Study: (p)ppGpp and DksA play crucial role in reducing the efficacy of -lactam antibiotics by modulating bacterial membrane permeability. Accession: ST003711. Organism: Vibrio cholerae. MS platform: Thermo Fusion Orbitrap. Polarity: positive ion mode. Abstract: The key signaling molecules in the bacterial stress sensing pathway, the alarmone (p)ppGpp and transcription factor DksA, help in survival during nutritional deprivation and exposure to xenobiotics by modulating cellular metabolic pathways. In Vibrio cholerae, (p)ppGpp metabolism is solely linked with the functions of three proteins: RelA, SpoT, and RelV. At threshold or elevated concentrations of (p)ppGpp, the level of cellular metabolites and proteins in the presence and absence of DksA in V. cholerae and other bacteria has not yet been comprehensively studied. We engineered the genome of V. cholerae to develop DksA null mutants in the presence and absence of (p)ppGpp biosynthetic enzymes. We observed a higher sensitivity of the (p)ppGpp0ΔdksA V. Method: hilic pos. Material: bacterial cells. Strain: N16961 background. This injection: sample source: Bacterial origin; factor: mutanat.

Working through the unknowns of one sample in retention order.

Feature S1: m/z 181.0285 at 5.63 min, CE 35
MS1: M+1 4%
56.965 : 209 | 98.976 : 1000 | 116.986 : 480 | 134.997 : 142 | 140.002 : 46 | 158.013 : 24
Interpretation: Reads as inorganic or metal-containing ion.

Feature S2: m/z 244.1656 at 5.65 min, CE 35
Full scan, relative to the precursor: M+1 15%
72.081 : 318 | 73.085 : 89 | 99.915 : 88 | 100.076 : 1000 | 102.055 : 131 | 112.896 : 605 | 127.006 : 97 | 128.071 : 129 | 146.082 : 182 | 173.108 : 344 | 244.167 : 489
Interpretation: No confident formula. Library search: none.

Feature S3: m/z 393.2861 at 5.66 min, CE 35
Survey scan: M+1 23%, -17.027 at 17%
57.070 : 44 <C4H9+> | 76.103 : 39 | 112.896 : 135 | 186.782 : 34 | 209.129 : 53 <C11H17N2O2+ loss of C10H20N2O> | 213.754 : 38 | 242.724 : 31 | 247.778 : 34 | 302.187 : 54 | 308.010 : 38 | 310.182 : 39 | 376.261 : 1000 <C21H34N3O3+ loss of NH3>
Interpretation: [M+NH4]+ of C21H33N3O3; best candidate, uncertain: CC(C)(C)C(=O)Nc1cc(NC(=O)C(C)(C)C)cc(NC(=O)C(C)(C)C)c1. Likely class: Benzene and substituted derivatives. A better scan would help confirm this.
Possible structures for C21H33N3O3 [M+NH4]+ (probability): 0.61 CC(C)(C)C(=O)Nc1cc(NC(=O)C(C)(C)C)cc(NC(=O)C(C)(C)C)c1; 0.04 N-[3,5-bis(2-methylbutanoylamino)phenyl]-2-methylbutanamide, CCC(C)C(=O)Nc1cc(NC(=O)C(C)CC)cc(NC(=O)C(C)CC)c1; 0.35 not listed

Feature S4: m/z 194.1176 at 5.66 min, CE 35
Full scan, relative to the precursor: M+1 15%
58.065 : 239 <C3H8N+ loss of C8H8O2> | 59.002 : 55 | 59.049 : 102 <C3H7O+ loss of C8H9NO> | 60.053 : 89 | 107.050 : 542 <C7H7O+ loss of C4H9NO> | 135.045 : 1000 <C8H7O2+ loss of C3H9N> | 194.118 : 667 <precursor>
Interpretation: Likely formula C11H16NO2 ([M]+, ion C11H16NO2+).
Possible structures for C11H16NO2 [M]+ (probability): 0.56 (4-carboxyphenyl)methyl-trimethylazanium, C[N+](C)(C)Cc1ccc(C(=O)O)cc1; 0.06 (3-carboxyphenyl)methyl-trimethylazanium, C[N+](C)(C)Cc1cccc(C(=O)O)c1; 0.38 not listed

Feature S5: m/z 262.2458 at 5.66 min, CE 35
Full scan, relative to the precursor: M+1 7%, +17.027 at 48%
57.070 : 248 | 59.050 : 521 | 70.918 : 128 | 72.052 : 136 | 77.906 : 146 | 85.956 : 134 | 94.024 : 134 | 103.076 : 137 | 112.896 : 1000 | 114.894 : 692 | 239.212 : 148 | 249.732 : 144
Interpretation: Ion formula C15H33O3+; adduct and structure open. The selected precursor is its M+1 isotope peak.

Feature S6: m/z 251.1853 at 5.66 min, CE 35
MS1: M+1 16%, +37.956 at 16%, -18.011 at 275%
57.034 : 115 <C3H5O+ loss of C9H22O4> | 59.050 : 1000 <C3H7O+ loss of C9H20O4> | 68.983 : 48 | 124.912 : 52 | 135.039 : 56 | 247.921 : 57
Interpretation: [M+H]+ of C12H26O5; best candidate, uncertain: Tetrapropylene glycol, CC(O)COC(C)COC(C)COC(C)CO. Likely class: Organooxygen compounds.
Possible structures for C12H26O5 [M+H]+ (probability): 0.64 Tetrapropylene glycol, CC(O)COC(C)COC(C)COC(C)CO; 0.06 CC(O)COC(C)COCC(C)OCC(C)O; 0.30 not listed

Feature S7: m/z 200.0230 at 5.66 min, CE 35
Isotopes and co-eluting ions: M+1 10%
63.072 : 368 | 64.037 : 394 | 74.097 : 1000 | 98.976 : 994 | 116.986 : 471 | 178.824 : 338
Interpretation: Reads as inorganic or metal-containing ion. A better scan would help confirm this.

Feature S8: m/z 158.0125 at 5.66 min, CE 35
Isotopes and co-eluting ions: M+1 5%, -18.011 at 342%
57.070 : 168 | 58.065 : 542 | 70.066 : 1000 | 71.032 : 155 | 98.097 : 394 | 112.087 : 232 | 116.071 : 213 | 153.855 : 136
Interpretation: No confident formula. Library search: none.

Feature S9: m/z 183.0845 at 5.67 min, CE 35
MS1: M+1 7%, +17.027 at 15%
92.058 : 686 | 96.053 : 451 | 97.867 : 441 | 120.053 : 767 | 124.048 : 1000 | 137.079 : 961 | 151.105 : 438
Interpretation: Ion formula C9H12NO3+; adduct and structure open. The selected precursor is its M+1 isotope peak.

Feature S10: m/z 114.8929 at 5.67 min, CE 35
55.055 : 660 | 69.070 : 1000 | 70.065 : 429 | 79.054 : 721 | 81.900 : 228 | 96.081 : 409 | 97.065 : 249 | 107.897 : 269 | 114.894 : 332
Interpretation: No confident formula. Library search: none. The spectrum may be mixed.

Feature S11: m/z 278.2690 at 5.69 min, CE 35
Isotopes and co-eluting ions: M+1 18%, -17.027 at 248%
57.070 : 323 <C4H9+> | 59.050 : 1000 <C3H7O+> | 71.086 : 313 <C5H11+> | 85.102 : 236 <C6H13+ loss of C9H23NO3> | 103.076 : 709 <C5H11O2+ loss of C10H25NO> | 115.079 : 22 | 121.086 : 113 <C5H13O3+ loss of C10H23N> | 149.024 : 53 | 159.005 : 29 | 201.047 : 37 | 219.058 : 38
Interpretation: Tentatively 1-[2-(2-methoxyethoxy)ethoxy]decane, CCCCCCCCCCOCCOCCOC or a related isomer (C15H32O3, [M+NH4]+). Likely class: Organooxygen compounds.
Possible structures for C15H32O3 [M+NH4]+ (probability): 0.52 1-[2-(2-methoxyethoxy)ethoxy]decane, CCCCCCCCCCOCCOCCOC; 0.04 2-(1-decoxypropan-2-yloxy)ethanol, CCCCCCCCCCOCC(C)OCCO; 0.44 not listed

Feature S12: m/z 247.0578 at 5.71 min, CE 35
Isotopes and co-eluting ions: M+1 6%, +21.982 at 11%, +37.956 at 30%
57.034 : 26 | 98.985 : 1000 <H4O4P+ loss of C6H12O4> | 112.896 : 48 | 114.893 : 37 | 136.062 : 25 | 173.022 : 173 <C3H10O6P+ loss of C3H6O2>
Interpretation: [M+H]+ of C6H15O8P, probably glycero-3-phospho-(1'-glycerol), O=P(O)(OCC(O)CO)OCC(O)CO.
Possible structures for C6H15O8P [M+H]+ (probability): 0.71 glycero-3-phospho-(1'-glycerol), O=P(O)(OCC(O)CO)OCC(O)CO; 0.04 O=P(O)(OCC(O)CO)OC(CO)CO; 0.25 not listed

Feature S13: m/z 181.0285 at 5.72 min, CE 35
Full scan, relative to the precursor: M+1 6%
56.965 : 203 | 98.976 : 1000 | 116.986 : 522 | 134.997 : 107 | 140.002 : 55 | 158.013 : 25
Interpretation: Reads as inorganic or metal-containing ion.

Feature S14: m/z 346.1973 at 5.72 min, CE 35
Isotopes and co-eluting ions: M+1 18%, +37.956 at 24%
72.081 : 1000 <C4H10N+> | 112.896 : 331 | 113.045 : 93 | 114.893 : 106 | 217.156 : 203 <C10H21N2O3+ loss of C5H7NO3> | 277.032 : 94
Interpretation: Likely formula C15H27N3O6 ([M+H]+, ion C15H28N3O6+). Likely class: Carboxylic acids and derivatives. A better scan would help confirm this.

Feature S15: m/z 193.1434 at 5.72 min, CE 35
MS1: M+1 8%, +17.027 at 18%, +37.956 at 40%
57.034 : 60 <C3H5O+ loss of C6H16O3> | 59.050 : 1000 <C3H7O+ loss of C6H14O3> | 92.059 : 48 | 167.068 : 48
Interpretation: Likely formula C9H20O4 ([M+H]+, ion C9H21O4+).
Possible structures for C9H20O4 [M+H]+ (probability): 0.30 2-[2-(2-hydroxypropoxy)propoxy]propan-1-ol, CC(O)COC(C)COC(C)CO; 0.03 CC(CO)OCCCOCCCO (in silico); 0.67 not listed

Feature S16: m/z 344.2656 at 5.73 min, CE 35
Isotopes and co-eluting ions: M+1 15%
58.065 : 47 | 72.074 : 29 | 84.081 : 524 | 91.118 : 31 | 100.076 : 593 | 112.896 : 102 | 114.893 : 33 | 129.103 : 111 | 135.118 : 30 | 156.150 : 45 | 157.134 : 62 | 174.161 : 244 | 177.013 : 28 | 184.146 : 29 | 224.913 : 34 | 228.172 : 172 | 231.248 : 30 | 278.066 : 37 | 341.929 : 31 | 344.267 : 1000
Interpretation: No confident formula. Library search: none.

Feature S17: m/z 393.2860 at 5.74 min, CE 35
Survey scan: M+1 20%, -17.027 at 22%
57.070 : 73 <C4H9+> | 86.958 : 43 | 101.135 : 38 | 112.896 : 175 | 122.981 : 36 | 209.130 : 74 <C11H17N2O2+ loss of C10H20N2O> | 216.119 : 39 | 283.699 : 37 | 293.186 : 44 | 294.874 : 35 | 302.188 : 78 | 376.261 : 1000 <C21H34N3O3+ loss of NH3>
Interpretation: Tentatively CC(C)(C)C(=O)Nc1cc(NC(=O)C(C)(C)C)cc(NC(=O)C(C)(C)C)c1 or a related isomer (C21H33N3O3, [M+NH4]+). Likely class: Benzene and substituted derivatives.
Possible structures for C21H33N3O3 [M+NH4]+ (probability): 0.36 CC(C)(C)C(=O)Nc1cc(NC(=O)C(C)(C)C)cc(NC(=O)C(C)(C)C)c1; 0.64 not listed

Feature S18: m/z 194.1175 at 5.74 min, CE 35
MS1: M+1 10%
52.924 : 49 | 58.066 : 250 <C3H8N+ loss of C8H8O2> | 59.049 : 111 <C3H7O+ loss of C8H9NO> | 60.001 : 50 | 61.953 : 51 | 101.028 : 50 | 107.050 : 524 <C7H7O+ loss of C4H9NO> | 118.020 : 48 | 135.045 : 1000 <C8H7O2+ loss of C3H9N> | 194.118 : 853 <precursor>
Interpretation: Likely formula C11H16NO2 ([M]+, ion C11H16NO2+).
Possible structures for C11H16NO2 [M]+ (probability): 0.55 (4-carboxyphenyl)methyl-trimethylazanium, C[N+](C)(C)Cc1ccc(C(=O)O)cc1; 0.06 (3-carboxyphenyl)methyl-trimethylazanium, C[N+](C)(C)Cc1cccc(C(=O)O)c1; 0.39 not listed

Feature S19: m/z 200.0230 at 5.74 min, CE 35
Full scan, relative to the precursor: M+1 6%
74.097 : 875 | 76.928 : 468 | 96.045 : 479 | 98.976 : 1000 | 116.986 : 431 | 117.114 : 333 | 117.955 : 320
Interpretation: Reads as inorganic or metal-containing ion.

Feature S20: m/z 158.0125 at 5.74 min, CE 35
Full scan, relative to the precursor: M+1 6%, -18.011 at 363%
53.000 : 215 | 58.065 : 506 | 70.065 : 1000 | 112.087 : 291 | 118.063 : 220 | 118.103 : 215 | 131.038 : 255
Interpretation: No confident formula. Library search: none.

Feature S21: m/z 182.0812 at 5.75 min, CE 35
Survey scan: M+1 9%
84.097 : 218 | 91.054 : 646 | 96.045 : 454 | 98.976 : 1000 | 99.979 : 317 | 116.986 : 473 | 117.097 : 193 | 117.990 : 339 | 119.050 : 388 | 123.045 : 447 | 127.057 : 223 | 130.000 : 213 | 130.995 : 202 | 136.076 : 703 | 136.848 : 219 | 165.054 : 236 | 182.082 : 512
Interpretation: Ion formula C9H12NO3+; adduct and structure open. A better scan would help confirm this. Much of the strong signal is not assigned to this ion.

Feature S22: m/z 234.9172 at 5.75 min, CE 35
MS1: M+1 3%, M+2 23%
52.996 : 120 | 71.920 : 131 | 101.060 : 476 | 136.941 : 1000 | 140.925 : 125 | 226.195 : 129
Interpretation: Neutral losses: H3PO4 to 136.941. No confident formula. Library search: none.
